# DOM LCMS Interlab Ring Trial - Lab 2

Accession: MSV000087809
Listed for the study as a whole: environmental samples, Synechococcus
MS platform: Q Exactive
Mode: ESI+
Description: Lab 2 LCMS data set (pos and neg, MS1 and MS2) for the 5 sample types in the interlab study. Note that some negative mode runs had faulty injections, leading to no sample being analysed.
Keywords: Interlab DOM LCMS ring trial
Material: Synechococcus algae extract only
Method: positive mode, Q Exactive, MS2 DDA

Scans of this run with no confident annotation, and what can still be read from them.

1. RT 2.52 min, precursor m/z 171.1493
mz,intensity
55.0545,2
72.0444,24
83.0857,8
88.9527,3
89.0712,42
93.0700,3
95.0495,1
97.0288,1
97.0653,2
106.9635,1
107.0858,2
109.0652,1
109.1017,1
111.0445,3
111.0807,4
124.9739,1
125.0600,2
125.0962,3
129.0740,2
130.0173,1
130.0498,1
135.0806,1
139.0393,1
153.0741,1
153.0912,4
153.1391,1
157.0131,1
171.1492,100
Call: Tentatively 3-Cyclohexyl-1,1-dimethylurea, CN(C)C(=O)NC1CCCCC1 or a related isomer (C9H18N2O, [M+H]+).
Annotated peaks: 55.0545 C4H7+ | 72.0444 C3H6NO+ (loss of C6H13N) | 83.0857 C6H11+ (loss of C3H8N2O) | 89.0712 C3H9N2O+ (loss of C6H10) | 93.0700 C7H9+ (loss of C2H10N2O) | 97.0653 C6H9O+ (loss of C3H10N2) | 107.0858 C8H11+ (loss of CH8N2O) | 111.0807 C7H11O+ (loss of C2H8N2) | 171.1492 C9H19N2O+ (precursor)
Possible structures for C9H18N2O [M+H]+ (probability): 0.31 3-Cyclohexyl-1,1-dimethylurea, CN(C)C(=O)NC1CCCCC1 | 0.69 not listed

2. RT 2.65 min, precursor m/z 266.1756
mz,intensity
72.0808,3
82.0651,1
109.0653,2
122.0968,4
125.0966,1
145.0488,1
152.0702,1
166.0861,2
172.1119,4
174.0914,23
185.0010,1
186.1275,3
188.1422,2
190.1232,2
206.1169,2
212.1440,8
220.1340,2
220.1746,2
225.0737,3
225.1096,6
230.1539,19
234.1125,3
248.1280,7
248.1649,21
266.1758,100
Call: C15H24NO3+; most likely C15H23NO3 as [M+H]+. No structure assigned.
Annotated peaks: 72.0808 C4H10N+ | 82.0651 C5H8N+ | 109.0653 C7H9O+ | 122.0968 C8H12N+ | 152.0702 C8H10NO2+ | 166.0861 C9H12NO2+ | 172.1119 C12H14N+ (loss of C3H10O3) | 186.1275 C13H16N+ (loss of C2H8O3) | 190.1232 C12H16NO+ (loss of C3H8O2) | 206.1169 C12H16NO2+ (loss of C3H8O) | 212.1440 C15H18N+ (loss of 3 H2O) | 220.1340 C13H18NO2+ (loss of C2H6O) | 230.1539 C15H20NO+ (loss of 2 H2O) | 248.1649 C15H22NO2+ (loss of H2O) | 266.1758 C15H24NO3+ (precursor)

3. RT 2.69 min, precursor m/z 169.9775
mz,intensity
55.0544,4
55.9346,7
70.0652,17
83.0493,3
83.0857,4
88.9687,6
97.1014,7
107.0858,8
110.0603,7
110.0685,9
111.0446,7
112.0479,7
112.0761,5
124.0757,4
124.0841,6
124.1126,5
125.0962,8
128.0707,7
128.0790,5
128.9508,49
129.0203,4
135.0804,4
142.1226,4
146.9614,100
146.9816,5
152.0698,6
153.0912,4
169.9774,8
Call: Reads as iron adduct ion (FeC4H6N2O2+).

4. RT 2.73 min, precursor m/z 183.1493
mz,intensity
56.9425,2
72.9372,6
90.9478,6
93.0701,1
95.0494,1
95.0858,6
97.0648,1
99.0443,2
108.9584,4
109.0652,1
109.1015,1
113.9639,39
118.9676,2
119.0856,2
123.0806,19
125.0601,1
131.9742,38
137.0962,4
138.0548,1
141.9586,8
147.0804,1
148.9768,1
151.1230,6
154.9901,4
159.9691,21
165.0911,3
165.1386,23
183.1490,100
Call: Best ion formula, uncertain: C10H19N2O+.

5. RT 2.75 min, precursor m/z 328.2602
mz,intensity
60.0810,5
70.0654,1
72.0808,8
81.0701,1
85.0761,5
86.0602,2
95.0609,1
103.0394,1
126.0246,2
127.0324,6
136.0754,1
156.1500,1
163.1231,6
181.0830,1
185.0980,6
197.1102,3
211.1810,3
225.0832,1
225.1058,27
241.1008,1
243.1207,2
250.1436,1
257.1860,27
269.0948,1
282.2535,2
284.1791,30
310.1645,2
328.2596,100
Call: Small ions: 86.0602 C4H8NO+, 85.0761 C4H9N2+, 72.0808 C4H10N+, 60.0810 C3H10N+.

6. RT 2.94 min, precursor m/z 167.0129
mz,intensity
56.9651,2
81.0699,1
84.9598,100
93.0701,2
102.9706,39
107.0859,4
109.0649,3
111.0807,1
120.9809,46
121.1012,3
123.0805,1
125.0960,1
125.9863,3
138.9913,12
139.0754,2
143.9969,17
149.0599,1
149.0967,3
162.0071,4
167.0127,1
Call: Likely inorganic or metal-containing ion.

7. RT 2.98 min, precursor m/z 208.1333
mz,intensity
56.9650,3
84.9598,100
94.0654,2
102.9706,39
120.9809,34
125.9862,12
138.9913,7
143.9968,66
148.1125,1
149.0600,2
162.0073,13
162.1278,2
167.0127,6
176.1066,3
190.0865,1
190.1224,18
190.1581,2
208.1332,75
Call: Best ion formula, uncertain: C12H18NO2+. This ion alone may not settle the call. Much of the strong signal is not assigned to this ion.

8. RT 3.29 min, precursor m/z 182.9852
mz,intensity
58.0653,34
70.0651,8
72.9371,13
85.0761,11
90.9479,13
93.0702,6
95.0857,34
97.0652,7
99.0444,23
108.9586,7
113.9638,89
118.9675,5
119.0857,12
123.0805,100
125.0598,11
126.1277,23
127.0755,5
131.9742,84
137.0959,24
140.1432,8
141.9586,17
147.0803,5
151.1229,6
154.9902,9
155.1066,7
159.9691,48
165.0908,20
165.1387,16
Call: Likely inorganic or metal-containing ion.

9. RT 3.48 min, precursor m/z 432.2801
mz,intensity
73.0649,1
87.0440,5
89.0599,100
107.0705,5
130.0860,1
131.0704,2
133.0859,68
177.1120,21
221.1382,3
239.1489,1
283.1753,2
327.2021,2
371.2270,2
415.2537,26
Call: [M+NH4]+ of C18H38O10, probably Nonaethylene glycol, OCCOCCOCCOCCOCCOCCOCCOCCOCCO. Likely class: Organooxygen compounds.
Annotated peaks: 87.0440 C4H7O2+ | 89.0599 C4H9O2+ from *CCOCCO | 107.0705 C4H11O3+ from *OCCOCCO | 133.0859 C6H13O3+ from *CCOCCOCCO | 177.1120 C8H17O4+ from *CCOCCOCCOCCO | 415.2537 C18H39O10+ (loss of NH3)
Possible structures for C18H38O10 [M+NH4]+ (probability): 0.88 Nonaethylene glycol, OCCOCCOCCOCCOCCOCCOCCOCCOCCO | 0.12 not listed

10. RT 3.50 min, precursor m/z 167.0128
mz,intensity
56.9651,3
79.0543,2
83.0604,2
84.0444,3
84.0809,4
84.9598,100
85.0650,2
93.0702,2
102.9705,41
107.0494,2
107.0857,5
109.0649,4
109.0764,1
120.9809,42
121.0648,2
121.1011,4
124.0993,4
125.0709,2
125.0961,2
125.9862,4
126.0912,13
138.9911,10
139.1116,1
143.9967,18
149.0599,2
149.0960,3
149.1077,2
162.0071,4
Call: Likely inorganic or metal-containing ion.

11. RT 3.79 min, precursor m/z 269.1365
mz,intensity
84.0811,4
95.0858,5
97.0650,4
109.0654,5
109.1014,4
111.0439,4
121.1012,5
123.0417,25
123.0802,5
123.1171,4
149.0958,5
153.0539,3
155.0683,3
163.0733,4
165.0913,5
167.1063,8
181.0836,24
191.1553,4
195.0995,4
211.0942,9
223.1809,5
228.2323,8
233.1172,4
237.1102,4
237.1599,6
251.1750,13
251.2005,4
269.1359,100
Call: Precursor loses CH4O to 237.1102. Small ions: 123.1171 C9H15+, 111.0439 C6H7O2+, 109.1014 C8H13+, 97.0650 C6H9O+, 95.0858 C7H11+, 84.0811 C5H10N+. Often a marker: 84.0811 (lysine or pipecolate immonium); isomers are possible.

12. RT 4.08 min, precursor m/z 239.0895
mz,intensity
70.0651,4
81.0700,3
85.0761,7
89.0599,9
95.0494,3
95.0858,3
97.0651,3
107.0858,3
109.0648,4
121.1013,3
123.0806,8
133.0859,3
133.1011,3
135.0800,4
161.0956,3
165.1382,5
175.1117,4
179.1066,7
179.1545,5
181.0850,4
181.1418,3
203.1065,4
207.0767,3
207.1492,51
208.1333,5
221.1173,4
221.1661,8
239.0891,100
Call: Best ion formula, uncertain: C10H16NaO5+. The call may need more than this one scan.

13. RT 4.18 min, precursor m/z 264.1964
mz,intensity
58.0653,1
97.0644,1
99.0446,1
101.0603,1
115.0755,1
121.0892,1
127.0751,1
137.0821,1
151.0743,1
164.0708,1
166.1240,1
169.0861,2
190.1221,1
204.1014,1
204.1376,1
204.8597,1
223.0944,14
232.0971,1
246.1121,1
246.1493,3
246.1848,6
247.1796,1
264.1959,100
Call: Best ion formula, uncertain: C16H26NO2+.

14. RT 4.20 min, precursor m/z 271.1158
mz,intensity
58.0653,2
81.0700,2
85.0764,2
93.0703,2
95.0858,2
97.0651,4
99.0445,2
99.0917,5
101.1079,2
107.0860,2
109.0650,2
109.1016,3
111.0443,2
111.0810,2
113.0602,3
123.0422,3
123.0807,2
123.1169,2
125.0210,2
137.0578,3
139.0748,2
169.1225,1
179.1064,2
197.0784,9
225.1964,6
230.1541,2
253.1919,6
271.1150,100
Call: Small ions: 169.1225 C10H17O2+, 123.1169 C9H15+, 113.0602 C6H9O2+, 111.0810 C7H11O+, 109.1016 C8H13+, 109.0650 C7H9O+, 107.0860 C8H11+, 101.1079 C5H13N2+, 99.0917 C5H11N2+, 99.0445 C5H7O2+, 97.0651 C6H9O+, 95.0858 C7H11+, 93.0703 C7H9+, 85.0764 C4H9N2+, 81.0700 C6H9+, 58.0653 C3H8N+.

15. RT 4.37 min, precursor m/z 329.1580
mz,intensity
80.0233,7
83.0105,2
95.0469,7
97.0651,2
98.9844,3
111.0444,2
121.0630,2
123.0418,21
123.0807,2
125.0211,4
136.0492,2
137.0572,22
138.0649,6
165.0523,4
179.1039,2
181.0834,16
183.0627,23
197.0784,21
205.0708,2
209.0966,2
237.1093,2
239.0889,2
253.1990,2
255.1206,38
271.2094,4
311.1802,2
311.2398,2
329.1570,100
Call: C14H26NaO7+; most likely C14H26O7 as [M+Na]+. No structure assigned.
Annotated peaks: 83.0105 C2H4NaO2+ | 95.0469 C4H8NaO+ | 97.0651 C6H9O+ | 111.0444 C6H7O2+ | 121.0630 C6H10NaO+ | 123.0418 C5H8NaO2+ | 125.0211 C4H6NaO3+ | 137.0572 C6H10NaO2+ | 165.0523 C7H10NaO3+ | 179.1039 C9H16NaO2+ | 181.0834 C8H14NaO3+ | 183.0627 C7H12NaO4+ | 197.0784 C8H14NaO4+ | 205.0708 C8H13O6+ | 237.1093 C11H18NaO4+ (loss of C3H8O3) | 239.0889 C10H16NaO5+ (loss of C4H10O2) | 255.1206 C11H20NaO5+ (loss of C3H6O2) | 329.1570 C14H26NaO7+ (precursor)
